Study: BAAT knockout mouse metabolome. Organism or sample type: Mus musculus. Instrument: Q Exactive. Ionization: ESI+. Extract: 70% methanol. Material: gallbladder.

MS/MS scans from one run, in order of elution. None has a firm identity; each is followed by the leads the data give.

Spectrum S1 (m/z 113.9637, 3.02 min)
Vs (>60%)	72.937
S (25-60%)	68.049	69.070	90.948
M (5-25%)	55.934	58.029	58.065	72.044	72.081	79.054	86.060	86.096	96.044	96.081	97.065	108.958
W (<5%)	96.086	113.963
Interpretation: Likely iron adduct ion: FeC2H4NO+.

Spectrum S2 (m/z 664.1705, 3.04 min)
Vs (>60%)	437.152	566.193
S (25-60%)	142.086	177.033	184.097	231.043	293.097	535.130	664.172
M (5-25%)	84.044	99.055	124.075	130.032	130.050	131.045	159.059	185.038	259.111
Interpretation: Neutral losses: H3PO4 to 566.193, C5H7NO3 to 535.130. Fragments with one fitting formula: 142.086 C7H12NO2+, 130.050 C5H8NO3+, 124.075 C7H10NO+, 99.055 C4H7N2O+, 84.044 C4H6NO+. Commonly read as 84.044 (glutamate or glutamine fragment), though other structures fit.

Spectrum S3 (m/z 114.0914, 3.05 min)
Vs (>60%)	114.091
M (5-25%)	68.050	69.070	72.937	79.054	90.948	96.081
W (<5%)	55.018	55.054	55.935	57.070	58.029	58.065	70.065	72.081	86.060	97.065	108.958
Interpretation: Neutral losses: H2O to 96.081, H2O + NH3 to 79.054, CH3NO to 69.070, C2H6O to 68.050. C6H12NO+; most likely C6H11NO as [M+H]+. No structure assigned.

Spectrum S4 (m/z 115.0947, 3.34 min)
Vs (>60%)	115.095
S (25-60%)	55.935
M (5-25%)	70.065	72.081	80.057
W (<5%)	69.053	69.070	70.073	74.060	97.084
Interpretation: Neutral losses: H2O to 97.084, H2O + NH3 to 80.057. Best ion formula, uncertain: C6H12NO+. What was isolated is the M+1 isotope of that ion.

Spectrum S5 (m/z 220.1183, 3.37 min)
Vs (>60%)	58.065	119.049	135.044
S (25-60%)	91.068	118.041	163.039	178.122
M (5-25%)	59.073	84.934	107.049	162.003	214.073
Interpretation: Neutral losses: C6H10O5 to 58.065. Likely pantothenic acid, CC(C)(CO)C(O)C(=O)NCCC(=O)O (C9H17NO5, [M+H]+). A better scan would help confirm this.
Ranked candidates for C9H17NO5 [M+H]+: pantothenic acid, CC(C)(CO)C(O)C(=O)NCCC(=O)O 0.73 | none of these 0.27

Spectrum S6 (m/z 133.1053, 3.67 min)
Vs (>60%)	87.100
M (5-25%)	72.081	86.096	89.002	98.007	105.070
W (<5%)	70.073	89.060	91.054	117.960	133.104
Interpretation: Neutral losses: CH2O2 to 87.100. Best ion formula, uncertain: C6H14NO2+. What was isolated is the M+1 isotope of that ion.

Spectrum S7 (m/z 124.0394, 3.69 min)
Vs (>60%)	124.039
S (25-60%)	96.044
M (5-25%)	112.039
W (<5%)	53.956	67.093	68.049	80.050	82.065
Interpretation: Neutral losses: CO to 96.044, CO2 to 80.050. Assigned ions: 96.044 C5H6NO+, 80.050 C5H6N+, 68.049 C4H6N+. C6H6NO2+; most likely C6H5NO2 as [M+H]+. No structure assigned.

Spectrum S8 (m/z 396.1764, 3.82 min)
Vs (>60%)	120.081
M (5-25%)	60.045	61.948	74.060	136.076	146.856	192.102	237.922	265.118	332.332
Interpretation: Fragments with one fitting formula: 136.076 C8H10NO+, 120.081 C8H10N+, 74.060 C3H8NO+, 60.045 C2H6NO+. Commonly read as 136.076 (tyrosine immonium), 120.081 (phenylalanine immonium), though other structures fit. Ranked ion formulas (unconfirmed): C18H26N3O7+ (75% of fragment height). Top candidate: [M+H]+ of C18H25N3O7.

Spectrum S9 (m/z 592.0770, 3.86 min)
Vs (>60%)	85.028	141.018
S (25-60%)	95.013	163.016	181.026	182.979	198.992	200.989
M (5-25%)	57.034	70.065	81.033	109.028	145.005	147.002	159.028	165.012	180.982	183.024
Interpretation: Fragments with one fitting formula: 141.018 C6H5O4+, 95.013 C5H3O2+, 85.028 C4H5O2+, 81.033 C5H5O+, 57.034 C3H5O+.

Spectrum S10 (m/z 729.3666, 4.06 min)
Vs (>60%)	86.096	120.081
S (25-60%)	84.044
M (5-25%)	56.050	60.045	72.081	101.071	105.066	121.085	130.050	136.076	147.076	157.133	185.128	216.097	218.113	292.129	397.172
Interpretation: C35H50N7O10+; most likely C35H49N7O10 as [M+H]+. No structure assigned. What was isolated is the M+1 isotope of that ion.

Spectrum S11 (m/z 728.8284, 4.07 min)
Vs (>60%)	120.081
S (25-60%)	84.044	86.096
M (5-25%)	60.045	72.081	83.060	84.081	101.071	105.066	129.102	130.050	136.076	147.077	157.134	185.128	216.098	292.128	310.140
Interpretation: Fragments with one fitting formula: 120.081 C8H10N+, 101.071 C4H9N2O+, 86.096 C5H12N+, 84.044 C4H6NO+, 60.045 C2H6NO+. Commonly read as 120.081 (phenylalanine immonium), 86.096 (leucine or isoleucine immonium), 84.044 (glutamate or glutamine fragment), though other structures fit.

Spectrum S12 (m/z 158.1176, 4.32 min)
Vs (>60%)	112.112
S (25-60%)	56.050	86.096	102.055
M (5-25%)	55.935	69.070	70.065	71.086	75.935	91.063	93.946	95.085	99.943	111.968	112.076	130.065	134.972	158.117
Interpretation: Neutral losses: CH2O2 to 112.112, C2H6O to 112.076, C4H8 to 102.055. Main product ions: 112.112 C7H14N+, 86.096 C5H12N+. C8H16NO2+; most likely C8H15NO2 as [M+H]+. No structure assigned.

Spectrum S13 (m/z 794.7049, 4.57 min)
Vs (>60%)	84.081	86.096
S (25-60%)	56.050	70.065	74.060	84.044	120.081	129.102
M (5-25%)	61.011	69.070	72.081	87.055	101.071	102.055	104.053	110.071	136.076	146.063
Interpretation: Fragments with one fitting formula: 129.102 C6H13N2O+, 86.096 C5H12N+, 84.081 C5H10N+, 84.044 C4H6NO+, 70.065 C4H8N+. Commonly read as 86.096 (leucine or isoleucine immonium), 84.081 (lysine or pipecolate immonium), 84.044 (glutamate or glutamine fragment), though other structures fit.

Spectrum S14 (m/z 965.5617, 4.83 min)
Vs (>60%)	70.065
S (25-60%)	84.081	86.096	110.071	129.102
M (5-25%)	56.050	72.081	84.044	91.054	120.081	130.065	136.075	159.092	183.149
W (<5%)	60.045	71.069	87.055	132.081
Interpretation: Fragment formulas: 86.096 C5H12N+, 84.081 C5H10N+, 70.065 C4H8N+. C45H77N10O13+; most likely C45H73N9O13 as [M+NH4]+. No structure assigned.

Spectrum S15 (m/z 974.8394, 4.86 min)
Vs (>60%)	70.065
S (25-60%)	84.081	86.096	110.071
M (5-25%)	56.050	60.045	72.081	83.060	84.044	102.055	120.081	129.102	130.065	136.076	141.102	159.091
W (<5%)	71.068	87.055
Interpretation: Fragments with one fitting formula: 129.102 C6H13N2O+, 110.071 C5H8N3+, 86.096 C5H12N+, 84.081 C5H10N+, 70.065 C4H8N+. Commonly read as 110.071 (histidine immonium), 86.096 (leucine or isoleucine immonium), 84.081 (lysine or pipecolate immonium), though other structures fit.

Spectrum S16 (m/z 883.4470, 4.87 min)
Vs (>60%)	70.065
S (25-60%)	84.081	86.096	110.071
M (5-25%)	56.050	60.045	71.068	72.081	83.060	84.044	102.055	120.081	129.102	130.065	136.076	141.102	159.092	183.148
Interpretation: Fragments with one fitting formula: 129.102 C6H13N2O+, 110.071 C5H8N3+, 86.096 C5H12N+, 84.081 C5H10N+, 70.065 C4H8N+. Commonly read as 110.071 (histidine immonium), 86.096 (leucine or isoleucine immonium), 84.081 (lysine or pipecolate immonium), though other structures fit.

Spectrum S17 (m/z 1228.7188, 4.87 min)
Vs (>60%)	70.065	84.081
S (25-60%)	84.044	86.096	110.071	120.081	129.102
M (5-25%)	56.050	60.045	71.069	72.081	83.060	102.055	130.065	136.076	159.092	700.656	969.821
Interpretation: C60H98N11O16+; most likely C30H47N5O8 as [2M+NH4]+. No structure assigned. Likely class: Carboxylic acids and derivatives. This ion alone may not settle the call.

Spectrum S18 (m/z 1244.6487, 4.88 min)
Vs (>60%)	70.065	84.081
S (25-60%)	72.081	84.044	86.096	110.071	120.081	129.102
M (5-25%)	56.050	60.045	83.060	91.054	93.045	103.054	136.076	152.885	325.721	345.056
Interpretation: C60H98N3O24+; most likely C30H47NO12 as [2M+NH4]+. No structure assigned. This ion alone may not settle the call.

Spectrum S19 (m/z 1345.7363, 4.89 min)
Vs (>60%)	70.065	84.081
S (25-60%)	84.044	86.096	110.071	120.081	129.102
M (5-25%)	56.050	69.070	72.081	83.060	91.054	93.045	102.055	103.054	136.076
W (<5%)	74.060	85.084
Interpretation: Fragments with one fitting formula: 120.081 C8H10N+, 110.071 C5H8N3+, 86.096 C5H12N+, 84.081 C5H10N+, 70.065 C4H8N+. Commonly read as 120.081 (phenylalanine immonium), 110.071 (histidine immonium), 86.096 (leucine or isoleucine immonium), though other structures fit.

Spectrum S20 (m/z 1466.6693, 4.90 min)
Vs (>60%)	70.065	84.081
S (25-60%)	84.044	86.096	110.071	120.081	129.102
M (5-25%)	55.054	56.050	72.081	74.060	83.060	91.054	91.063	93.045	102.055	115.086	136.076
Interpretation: Fragments with one fitting formula: 120.081 C8H10N+, 110.071 C5H8N3+, 86.096 C5H12N+, 84.081 C5H10N+, 70.065 C4H8N+. Commonly read as 120.081 (phenylalanine immonium), 110.071 (histidine immonium), 86.096 (leucine or isoleucine immonium), though other structures fit.

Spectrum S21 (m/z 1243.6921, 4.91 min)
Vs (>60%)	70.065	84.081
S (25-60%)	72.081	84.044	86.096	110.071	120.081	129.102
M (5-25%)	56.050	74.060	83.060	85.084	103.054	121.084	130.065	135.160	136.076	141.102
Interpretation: Fragments with one fitting formula: 120.081 C8H10N+, 110.071 C5H8N3+, 86.096 C5H12N+, 84.081 C5H10N+, 70.065 C4H8N+. Commonly read as 120.081 (phenylalanine immonium), 110.071 (histidine immonium), 86.096 (leucine or isoleucine immonium), though other structures fit.

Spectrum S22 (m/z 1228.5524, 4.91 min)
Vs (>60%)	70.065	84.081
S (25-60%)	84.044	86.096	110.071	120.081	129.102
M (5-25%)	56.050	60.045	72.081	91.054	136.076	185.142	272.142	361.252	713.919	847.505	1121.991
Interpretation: Fragments with one fitting formula: 120.081 C8H10N+, 110.071 C5H8N3+, 86.096 C5H12N+, 84.081 C5H10N+, 70.065 C4H8N+. Commonly read as 120.081 (phenylalanine immonium), 110.071 (histidine immonium), 86.096 (leucine or isoleucine immonium), though other structures fit.

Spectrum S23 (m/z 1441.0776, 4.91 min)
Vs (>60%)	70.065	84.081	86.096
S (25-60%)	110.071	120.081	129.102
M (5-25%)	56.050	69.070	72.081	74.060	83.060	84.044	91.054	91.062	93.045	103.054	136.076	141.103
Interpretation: Fragments with one fitting formula: 129.102 C6H13N2O+, 120.081 C8H10N+, 86.096 C5H12N+, 84.081 C5H10N+, 70.065 C4H8N+. Commonly read as 120.081 (phenylalanine immonium), 86.096 (leucine or isoleucine immonium), 84.081 (lysine or pipecolate immonium), though other structures fit.

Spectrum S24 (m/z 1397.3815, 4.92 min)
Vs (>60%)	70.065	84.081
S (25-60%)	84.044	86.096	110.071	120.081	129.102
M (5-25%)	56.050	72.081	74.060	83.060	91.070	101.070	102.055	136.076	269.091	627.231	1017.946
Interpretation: Fragments with one fitting formula: 120.081 C8H10N+, 110.071 C5H8N3+, 84.081 C5H10N+, 84.044 C4H6NO+, 70.065 C4H8N+. Commonly read as 120.081 (phenylalanine immonium), 110.071 (histidine immonium), 84.081 (lysine or pipecolate immonium), though other structures fit.

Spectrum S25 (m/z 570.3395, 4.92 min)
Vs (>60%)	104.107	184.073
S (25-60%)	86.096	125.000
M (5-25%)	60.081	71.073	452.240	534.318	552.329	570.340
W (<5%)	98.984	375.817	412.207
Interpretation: Neutral losses: H2O to 552.329, 2 H2O to 534.318. Main product ions: 552.329 C26H51NO9P+, 452.240 C20H39NO8P+, 184.073 C5H15NO4P+, 125.000 C2H6O4P+, 104.107 C5H14NO+, 86.096 C5H12N+. Tentatively the lipid LPC 18:1;O3 (C26H52NO10P, [M+H]+).
